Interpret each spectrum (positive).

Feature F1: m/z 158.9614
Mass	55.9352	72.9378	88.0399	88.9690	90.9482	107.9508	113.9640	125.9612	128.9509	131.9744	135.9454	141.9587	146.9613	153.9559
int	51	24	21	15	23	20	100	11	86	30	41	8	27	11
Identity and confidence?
Reads as inorganic or metal-containing ion. Observed at 0.4 min.

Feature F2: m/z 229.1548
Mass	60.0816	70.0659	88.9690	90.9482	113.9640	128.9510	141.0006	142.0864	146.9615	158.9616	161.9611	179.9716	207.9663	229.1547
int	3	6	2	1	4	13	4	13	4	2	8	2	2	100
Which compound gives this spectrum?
Ion formula C11H21N2O3+; adduct and structure open. This scan alone may not settle the call. Observed at 0.4 min.

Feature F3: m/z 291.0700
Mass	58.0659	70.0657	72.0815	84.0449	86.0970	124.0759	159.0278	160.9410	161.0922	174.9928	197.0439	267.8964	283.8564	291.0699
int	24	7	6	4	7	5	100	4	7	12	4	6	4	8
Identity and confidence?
[M+Na]+ of C10H12N4O5; a weak lead is Inosine, O=c1nc[nH]c2c1ncn2C1OC(CO)C(O)C1O or something close to it. Observed at 0.4 min.
Annotated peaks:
291.0699 = precursor
197.0439 = C8H6N4NaO+ (C2H6O4 lost)
159.0278 = C5H4N4NaO+ (C5H8O4 lost)
124.0759 = C7H10NO+ (C3H2N3NaO4 lost)
84.0449 = C4H6NO+
72.0815 = C4H10N+
70.0657 = C4H8N+
58.0659 = C3H8N+
Chance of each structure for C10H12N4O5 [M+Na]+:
Inosine, O=c1nc[nH]c2c1ncn2C1OC(CO)C(O)C1O (0.30)
O=C1N=CN=C2C1C=NN2C1OC(CO)C(O)C1O (0.03)
other (0.67)

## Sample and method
Source: Homo sapiens
Acquired on: Q Exactive
Study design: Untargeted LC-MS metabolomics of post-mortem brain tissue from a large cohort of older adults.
Material: brain tissue
Title: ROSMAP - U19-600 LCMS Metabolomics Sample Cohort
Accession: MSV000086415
